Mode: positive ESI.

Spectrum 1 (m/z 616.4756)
m=89.0604 h=0.017
m=121.0644 h=0.014 [C8H9O+]
m=133.0849 h=0.033
m=147.0795 h=0.008
m=149.0952 h=0.007
m=165.0910 h=0.018 [C10H13O2+]
m=177.1119 h=0.022
m=191.1071 h=0.009
m=209.1154 h=0.014
m=219.1741 h=0.011 [C15H23O+]
m=263.2005 h=0.039 [C17H27O2+]
m=307.2268 h=0.021 [C19H31O3+]
m=361.3120 h=0.022
m=403.2309 h=0.077 [C20H35O8+]
m=457.3134 h=0.009
m=487.3265 h=0.025 [C26H47O8+]
m=501.3423 h=0.268 [C27H49O8+]
m=515.3788 h=0.007
m=543.3905 h=0.011 [C30H55O8+ (C4H11N lost)]
m=599.4511 h=0.227 [C34H63O8+ (NH3 lost)]
m=614.5150 h=0.007
m=616.4777 h=1.000 [C34H66NO8+ precursor]
Identity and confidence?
Ion C34H66NO8+, likely [M+NH4]+ of C34H62O8; structure open. Likely class: Benzene and substituted derivatives. Confidence 0.82. RT 3.0 min.

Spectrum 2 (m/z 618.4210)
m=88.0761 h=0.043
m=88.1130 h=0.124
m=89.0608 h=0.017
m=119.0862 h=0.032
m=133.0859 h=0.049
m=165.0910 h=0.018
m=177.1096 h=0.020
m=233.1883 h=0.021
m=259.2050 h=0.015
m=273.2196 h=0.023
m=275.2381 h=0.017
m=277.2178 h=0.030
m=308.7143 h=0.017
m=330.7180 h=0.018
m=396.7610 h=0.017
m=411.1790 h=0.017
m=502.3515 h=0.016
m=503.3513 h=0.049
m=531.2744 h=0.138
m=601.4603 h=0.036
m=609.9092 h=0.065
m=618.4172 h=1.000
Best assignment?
Small ions: 133.0859 C6H13O3+, 88.0761 C4H10NO+. Commonly read as 133.0859 (polyethylene glycol unit), though other structures fit. RT 3.0 min.

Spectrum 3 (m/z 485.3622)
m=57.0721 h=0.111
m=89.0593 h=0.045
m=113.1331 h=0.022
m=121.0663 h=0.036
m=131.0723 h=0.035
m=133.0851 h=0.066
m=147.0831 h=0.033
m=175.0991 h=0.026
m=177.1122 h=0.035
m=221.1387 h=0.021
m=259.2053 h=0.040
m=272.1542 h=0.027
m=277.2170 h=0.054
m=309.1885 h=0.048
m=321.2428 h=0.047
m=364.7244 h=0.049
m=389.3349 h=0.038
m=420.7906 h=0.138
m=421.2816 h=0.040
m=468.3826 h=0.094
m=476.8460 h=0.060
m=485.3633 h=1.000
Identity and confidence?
Small ions: 113.1331 C8H17+, 89.0593 C4H9O2+. Commonly read as 89.0593 (polyethylene glycol unit), though other structures fit. RT 3.0 min.

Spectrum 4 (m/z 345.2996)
m=57.0719 h=0.025
m=67.0612 h=0.055
m=71.0863 h=0.023
m=81.0743 h=0.030
m=95.0869 h=0.030
m=235.2385 h=0.083
m=253.2503 h=0.217
m=271.2678 h=0.143
m=283.2614 h=0.057 [C18H35O2+ (C2H6O2 lost)]
m=327.2885 h=1.000 [C20H39O3+ (H2O lost)]
m=328.0190 h=0.031
m=328.0853 h=0.192
m=345.2968 h=0.240 [C20H41O4+ precursor]
Annotation?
A weak lead: MG 17:0, C20H40O4, [M+H]+. This scan alone may not settle the call. Confidence 0.50. RT 3.1 min.

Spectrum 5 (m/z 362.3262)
m=57.0718 h=0.034
m=71.0878 h=0.035
m=81.0709 h=0.021
m=83.0884 h=0.022
m=95.0850 h=0.032
m=109.1040 h=0.033
m=123.1148 h=0.028
m=137.1347 h=0.020
m=235.2430 h=0.021
m=253.2526 h=0.188 [C17H33O+]
m=271.2610 h=0.054 [C17H35O2+ (C3H9NO2 lost)]
m=283.2648 h=0.067
m=326.2571 h=0.021
m=327.2896 h=1.000 [C20H39O3+ (H2O + NH3 lost)]
m=345.2997 h=0.566 [C20H41O4+ (NH3 lost)]
m=362.3266 h=0.134 [C20H44NO4+ precursor]
What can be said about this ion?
Likely the lipid MG 17:0 (C20H40O4, [M+NH4]+). Confidence 0.83. RT 3.1 min.

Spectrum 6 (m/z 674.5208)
m=89.0604 h=0.008
m=121.0637 h=0.007 [C8H9O+]
m=133.0862 h=0.020
m=147.0844 h=0.007
m=149.0986 h=0.006
m=177.1105 h=0.015
m=209.1166 h=0.007 [C12H17O3+]
m=263.2011 h=0.023 [C17H27O2+]
m=277.2178 h=0.008
m=307.2271 h=0.009 [C19H31O3+]
m=329.2382 h=0.014
m=330.2474 h=0.011
m=375.3292 h=0.022
m=447.2566 h=0.028 [C22H39O9+]
m=501.3366 h=0.007
m=503.3312 h=0.013
m=545.3671 h=0.100 [C29H53O9+]
m=559.3847 h=0.064 [C30H55O9+]
m=601.4207 h=0.009
m=601.4481 h=0.007
m=657.4928 h=0.142 [C37H69O9+ (NH3 lost)]
m=674.5203 h=1.000 [C37H72NO9+ precursor]
Annotation?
Ion C37H72NO9+, likely [M+NH4]+ of C37H68O9; structure open. Confidence 0.80. RT 3.1 min.

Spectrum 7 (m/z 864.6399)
m=89.0610 h=0.007
m=133.0861 h=0.026
m=175.0967 h=0.006
m=177.1124 h=0.023
m=221.1387 h=0.009
m=259.2058 h=0.014 [C18H27O+]
m=261.2218 h=0.006
m=265.1644 h=0.007
m=277.2165 h=0.020 [C18H29O2+]
m=289.2531 h=0.006
m=309.1906 h=0.007
m=321.2427 h=0.008 [C20H33O3+]
m=353.2172 h=0.007
m=389.3418 h=0.043 [C26H45O2+]
m=433.3681 h=0.007
m=623.3630 h=0.015 [C30H55O13+]
m=647.4357 h=0.005
m=691.4619 h=0.008 [C36H67O12+]
m=735.4882 h=0.136 [C38H71O13+]
m=847.6140 h=0.189 [C46H87O13+ (NH3 lost)]
m=861.8751 h=0.012
m=864.6378 h=1.000 [C46H90NO13+ precursor]
What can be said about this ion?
Ion C46H90NO13+, likely [M+NH4]+ of C46H86O13; structure open. Confidence 0.81. RT 3.1 min.
Chance of each structure for C46H86O13 [M+NH4]+: CC(C)(C)CC(C)(C)c1ccc(OCCOCCOCCOCCOCCOCCOCCOCCOCCOCCOCCOCCO)c(C(C)(C)CC(C)(C)C)c1 (in silico) (0.19); something else (0.81)

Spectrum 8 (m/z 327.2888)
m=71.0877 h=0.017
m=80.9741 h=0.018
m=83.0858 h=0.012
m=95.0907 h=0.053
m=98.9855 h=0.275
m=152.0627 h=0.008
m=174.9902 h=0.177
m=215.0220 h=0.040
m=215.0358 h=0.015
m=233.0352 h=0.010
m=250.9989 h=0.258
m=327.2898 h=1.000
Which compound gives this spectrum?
Best ion formula, uncertain: C20H39O3+. This ion alone may not settle the call. RT 3.2 min.

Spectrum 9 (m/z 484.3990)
m=121.0626 h=0.109
m=133.0845 h=0.047
m=165.0913 h=0.104 [C10H13O2+]
m=177.1094 h=0.036
m=183.0985 h=0.018
m=209.1204 h=0.049
m=263.2008 h=0.072 [C17H27O2+]
m=271.1557 h=0.603
m=323.2263 h=0.230
m=327.2146 h=0.028 [C18H31O5+]
m=355.2488 h=0.163 [C20H35O5+]
m=369.2631 h=0.572 [C21H37O5+]
m=378.2173 h=0.026
m=383.2487 h=0.050
m=383.2818 h=0.117
m=411.3156 h=0.041
m=467.3739 h=0.387 [C28H51O5+ (NH3 lost)]
m=467.4044 h=0.022
m=484.4008 h=1.000 [C28H54NO5+ precursor]
What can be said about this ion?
Best ion formula, uncertain: C28H54NO5+. This scan alone may not settle the call. Confidence 0.90. RT 3.2 min.

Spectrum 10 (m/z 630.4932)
m=89.0629 h=0.016
m=121.0642 h=0.009 [C8H9O+]
m=133.0857 h=0.032
m=147.0775 h=0.007
m=165.0917 h=0.014
m=177.1124 h=0.030
m=209.1195 h=0.014
m=221.1392 h=0.012
m=263.2017 h=0.026
m=265.1711 h=0.007
m=277.2167 h=0.011 [C18H29O2+]
m=307.2247 h=0.013 [C19H31O3+]
m=375.3206 h=0.016
m=403.2347 h=0.071
m=459.2917 h=0.015 [C24H43O8+]
m=501.3380 h=0.150
m=515.3537 h=0.077 [C28H51O8+]
m=531.2809 h=0.016
m=557.4011 h=0.014 [C31H57O8+ (C4H11N lost)]
m=557.4283 h=0.011
m=613.4635 h=0.203 [C35H65O8+ (NH3 lost)]
m=630.4914 h=1.000 [C35H68NO8+ precursor]
Annotation?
Ion C35H68NO8+, likely [M+NH4]+ of C35H64O8; structure open. Confidence 0.81. RT 3.2 min.

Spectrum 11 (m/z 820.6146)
m=89.0613 h=0.013
m=133.0865 h=0.045
m=175.0972 h=0.009
m=177.1126 h=0.037
m=221.1385 h=0.017
m=259.2061 h=0.020 [C18H27O+]
m=261.2217 h=0.010
m=265.1645 h=0.011
m=277.2166 h=0.036 [C18H29O2+]
m=289.2527 h=0.009
m=309.1912 h=0.011
m=321.2430 h=0.018 [C20H33O3+]
m=353.2163 h=0.010
m=389.3412 h=0.065 [C26H45O2+]
m=433.3659 h=0.009
m=579.3371 h=0.034 [C28H51O12+]
m=603.4077 h=0.011
m=647.4327 h=0.015 [C34H63O11+]
m=691.4597 h=0.247 [C36H67O12+]
m=803.5848 h=0.289 [C44H83O12+ (NH3 lost)]
m=817.9918 h=0.019
m=820.6098 h=1.000 [C44H86NO12+ precursor]
Which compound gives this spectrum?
Ion C44H86NO12+, likely [M+NH4]+ of C44H82O12; structure open. Confidence 0.80. RT 3.2 min.
Chance of each structure for C44H82O12 [M+NH4]+: CC(C)(C)CC(C)(C)c1ccc(OCCOCCOCCOCCOCCOCCOCCOCCOCCOCCOCCO)c(C(C)(C)CC(C)(C)C)c1 (in silico) (0.15); something else (0.85)

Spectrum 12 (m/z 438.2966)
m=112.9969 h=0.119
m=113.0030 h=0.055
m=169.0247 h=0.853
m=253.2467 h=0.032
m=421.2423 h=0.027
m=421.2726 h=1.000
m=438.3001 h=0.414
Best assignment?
Formula candidates: C21H45NO6P+ (76% of fragment height). Assuming C21H45NO6P+: assigned ions: 421.2726 C21H42O6P+, 169.0247 C4H10O5P+. RT 3.2 min.

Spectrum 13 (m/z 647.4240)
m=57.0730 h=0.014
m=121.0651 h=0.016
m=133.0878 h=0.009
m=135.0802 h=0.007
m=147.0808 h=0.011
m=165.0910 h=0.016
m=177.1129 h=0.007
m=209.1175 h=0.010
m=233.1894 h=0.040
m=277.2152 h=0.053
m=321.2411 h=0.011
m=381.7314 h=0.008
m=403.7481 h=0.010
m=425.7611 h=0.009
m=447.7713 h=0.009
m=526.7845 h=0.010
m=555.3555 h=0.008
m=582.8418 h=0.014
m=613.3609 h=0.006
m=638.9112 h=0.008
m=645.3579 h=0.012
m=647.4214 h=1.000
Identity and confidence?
Small ions: 135.0802 C9H11O+, 121.0651 C8H9O+. RT 3.3 min.

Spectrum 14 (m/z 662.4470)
m=57.0734 h=0.016
m=121.0656 h=0.030
m=131.0694 h=0.010 [C6H11O3+]
m=133.0864 h=0.019 [C6H13O3+]
m=147.0806 h=0.020 [C10H11O+]
m=165.0910 h=0.028 [C10H13O2+]
m=175.0968 h=0.012 [C8H15O4+]
m=177.1142 h=0.014 [C11H15NO+•]
m=209.1174 h=0.012 [C12H17O3+]
m=233.1900 h=0.070 [C16H25O+]
m=235.1288 h=0.009
m=259.2052 h=0.012 [C18H27O+]
m=277.2171 h=0.092 [C18H29O2+]
m=321.2435 h=0.018 [C23H31N+•]
m=541.8090 h=0.009
m=555.3513 h=0.011
m=597.8699 h=0.014
m=599.3754 h=0.011 [C32H55O10+ (C2H9NO lost)]
m=643.4029 h=0.009
m=653.9365 h=0.010
m=660.3369 h=0.014
m=662.4457 h=1.000 [C34H64NO11+ precursor]
Annotation?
Ion C34H64NO11+, likely [M+NH4]+ of C34H60O11; structure open. Confidence 0.88. RT 3.3 min.
Chance of each structure for C34H60O11 [M+NH4]+: CCCCCCCCc1ccc(OCCOCCOCCOCCOCCOCCOCCOCCOCCC(=O)OC)cc1 (0.41); CCCCCCCCc1ccc(OCCOCCOCCOCCOCCOCCOCCOCCOCCOC(C)=O)cc1 (0.08); CCCCCCCCc1ccc(OCCOCCOCCOCCOCCOCCOCCOCCOCCOCC=O)cc1 (0.04); COC(=O)CCOCCOCCOCCOCCOCCOCCOCCOCCOc1ccc(C(C)(C)CC(C)(C)C)cc1 (in silico) (0.03); something else (0.44)

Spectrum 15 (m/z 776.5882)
m=89.0614 h=0.018
m=133.0865 h=0.064
m=165.0915 h=0.015
m=177.1131 h=0.055
m=209.1177 h=0.014
m=221.1394 h=0.023
m=233.1903 h=0.015
m=259.2064 h=0.026 [C18H27O+]
m=261.2218 h=0.013
m=265.1647 h=0.018 [C12H25O6+]
m=277.2167 h=0.064 [C18H29O2+]
m=309.1908 h=0.017 [C14H29O7+]
m=321.2434 h=0.028 [C20H33O3+]
m=389.3422 h=0.082 [C26H45O2+]
m=433.3686 h=0.013
m=535.3113 h=0.072 [C26H47O11+]
m=559.3823 h=0.017 [C30H55O9+]
m=603.4102 h=0.025 [C32H59O10+]
m=647.4353 h=0.400 [C34H63O11+]
m=759.5607 h=0.380 [C42H79O11+ (NH3 lost)]
m=774.1092 h=0.025
m=776.5852 h=1.000 [C42H82NO11+ precursor]
What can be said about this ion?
Best ion formula, uncertain: C42H82NO11+. Confidence 0.67. RT 3.3 min.
Chance of each structure for C42H78O11 [M+NH4]+: CC(C)(C)CC(C)(C)c1ccc(OCCOCCOCCOCCOCCOCCOCCOCCOCCOCCO)c(C(C)(C)CC(C)(C)C)c1 (in silico) (0.17); something else (0.83)

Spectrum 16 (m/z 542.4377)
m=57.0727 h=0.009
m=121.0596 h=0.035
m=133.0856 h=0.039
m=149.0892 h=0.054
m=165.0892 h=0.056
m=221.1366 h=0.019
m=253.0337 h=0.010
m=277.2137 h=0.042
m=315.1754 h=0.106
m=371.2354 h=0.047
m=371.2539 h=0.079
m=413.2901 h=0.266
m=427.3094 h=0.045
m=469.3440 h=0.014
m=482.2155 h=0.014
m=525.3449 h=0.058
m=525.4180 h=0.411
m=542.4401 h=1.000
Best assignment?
Best ion formula, uncertain: C31H60NO6+. This scan alone may not settle the call. RT 3.3 min.

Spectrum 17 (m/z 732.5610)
m=89.0604 h=0.020
m=121.0645 h=0.012
m=133.0856 h=0.061
m=165.0900 h=0.020 [C10H13O2+]
m=177.1117 h=0.050
m=209.1163 h=0.017
m=221.1376 h=0.019
m=233.1883 h=0.015
m=259.2057 h=0.018
m=265.1640 h=0.014
m=277.2158 h=0.069 [C18H29O2+]
m=309.1893 h=0.011
m=321.2419 h=0.030 [C20H33O3+]
m=389.3408 h=0.064 [C26H45O2+]
m=403.2320 h=0.011
m=491.2841 h=0.102 [C24H43O10+]
m=515.3574 h=0.013
m=559.3821 h=0.021 [C30H55O9+]
m=603.4088 h=0.467 [C32H59O10+]
m=715.5334 h=0.355 [C40H75O10+ (NH3 lost)]
m=730.2191 h=0.020
m=732.5586 h=1.000 [C40H78NO10+ precursor]
Identity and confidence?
Best ion formula, uncertain: C40H78NO10+. Likely class: Benzene and substituted derivatives. Confidence 0.80. RT 3.3 min.

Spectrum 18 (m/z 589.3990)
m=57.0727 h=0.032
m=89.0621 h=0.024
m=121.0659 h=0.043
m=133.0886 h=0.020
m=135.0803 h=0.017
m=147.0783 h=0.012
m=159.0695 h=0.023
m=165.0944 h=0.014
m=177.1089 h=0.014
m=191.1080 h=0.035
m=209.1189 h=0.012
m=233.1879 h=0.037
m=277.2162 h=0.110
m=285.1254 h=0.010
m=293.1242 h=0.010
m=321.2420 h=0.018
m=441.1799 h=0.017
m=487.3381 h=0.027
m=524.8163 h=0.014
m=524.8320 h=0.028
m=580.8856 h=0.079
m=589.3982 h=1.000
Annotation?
Small ions: 135.0803 C9H11O+. RT 3.3 min.

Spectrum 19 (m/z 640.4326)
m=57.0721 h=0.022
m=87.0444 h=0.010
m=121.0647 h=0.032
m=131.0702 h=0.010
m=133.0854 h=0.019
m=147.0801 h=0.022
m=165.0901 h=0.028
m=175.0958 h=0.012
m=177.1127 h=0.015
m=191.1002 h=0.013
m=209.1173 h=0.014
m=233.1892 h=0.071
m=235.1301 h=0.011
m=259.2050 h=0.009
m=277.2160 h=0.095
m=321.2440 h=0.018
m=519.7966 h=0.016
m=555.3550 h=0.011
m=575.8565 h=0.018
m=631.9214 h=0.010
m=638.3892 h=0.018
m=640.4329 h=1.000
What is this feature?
Small ions: 131.0702 C6H11O3+, 121.0647 C8H9O+, 87.0444 C4H7O2+. RT 3.3 min.

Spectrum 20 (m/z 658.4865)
m=103.0400 h=0.012
m=121.0641 h=0.008 [C8H9O+]
m=133.0842 h=0.011
m=147.0646 h=0.009 [C6H11O4+]
m=165.0920 h=0.011
m=191.0895 h=0.011
m=209.1186 h=0.009
m=227.1260 h=0.008 [C12H19O4+]
m=235.1177 h=0.011 [C10H19O6+]
m=261.2222 h=0.008
m=277.2174 h=0.018
m=321.2432 h=0.010 [C20H33O3+]
m=355.1806 h=0.007
m=359.2059 h=0.018 [C18H31O7+]
m=389.3297 h=0.011
m=417.2130 h=0.102 [C20H33O9+]
m=433.3725 h=0.007
m=511.3266 h=0.032
m=529.3363 h=0.165 [C28H49O9+]
m=623.4417 h=0.032
m=641.4594 h=0.026 [C36H65O9+ (NH3 lost)]
m=658.4888 h=1.000 [C36H68NO9+ precursor]
What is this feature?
Ion C36H68NO9+, likely [M+NH4]+ of C36H64O9; structure open. Confidence 0.73. RT 3.3 min.

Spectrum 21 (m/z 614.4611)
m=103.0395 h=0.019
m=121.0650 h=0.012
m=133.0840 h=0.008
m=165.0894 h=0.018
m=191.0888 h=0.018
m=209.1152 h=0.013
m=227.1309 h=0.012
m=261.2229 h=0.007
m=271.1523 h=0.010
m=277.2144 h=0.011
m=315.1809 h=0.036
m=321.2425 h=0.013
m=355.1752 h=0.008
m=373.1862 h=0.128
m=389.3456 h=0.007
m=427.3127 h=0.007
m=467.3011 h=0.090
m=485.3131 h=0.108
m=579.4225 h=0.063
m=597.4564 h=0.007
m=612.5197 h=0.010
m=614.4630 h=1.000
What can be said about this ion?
Neutral losses: H2O + NH3 to 579.4225. Small ions: 121.0650 C8H9O+, 103.0395 C4H7O3+. RT 3.4 min.

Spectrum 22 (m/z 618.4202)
m=57.0729 h=0.040
m=121.0652 h=0.065 [C8H9O+]
m=131.0705 h=0.017 [C6H11O3+]
m=133.0860 h=0.031 [C6H13O3+]
m=147.0803 h=0.039 [C10H11O+]
m=165.0910 h=0.059 [C10H13O2+]
m=175.0953 h=0.022 [C8H15O4+]
m=177.1124 h=0.022 [C8H17O4+]
m=191.0994 h=0.025
m=209.1170 h=0.025 [C12H17O3+]
m=233.1900 h=0.120 [C16H25O+]
m=235.1272 h=0.019
m=259.2054 h=0.016 [C18H27O+]
m=277.2168 h=0.159 [C18H29O2+]
m=321.2431 h=0.035 [C20H33O3+]
m=497.7815 h=0.034
m=511.3268 h=0.015
m=553.8445 h=0.033
m=555.3534 h=0.022 [C30H51O9+ (C2H9NO lost)]
m=599.3760 h=0.020
m=616.4517 h=0.026
m=618.4204 h=1.000 [C32H60NO10+ precursor]
What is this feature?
Ion C32H60NO10+, likely [M+NH4]+ of C32H56O10; structure open. Confidence 0.88. RT 3.4 min.
Chance of each structure for C32H56O10 [M+NH4]+: CCCCCCCCc1ccc(OCCOCCOCCOCCOCCOCCOCCOCCC(=O)OC)cc1 (0.30); COC(=O)CCOCCOCCOCCOCCOCCOCCOCCOc1ccc(C(C)(C)CC(C)(C)C)cc1 (in silico) (0.06); CCCCCCCCc1ccc(OCCOCCOCCOCCOCCOCCOCCOCCOC(C)=O)cc1 (0.06); something else (0.58)

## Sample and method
Source: Rattus norvegicus
Sample: strain: high capacity runner (HCR); treatment: rest (no exercise); method: positive mode; material: isolated skeletal muscle mitochondria (gastrocnemius)
Project: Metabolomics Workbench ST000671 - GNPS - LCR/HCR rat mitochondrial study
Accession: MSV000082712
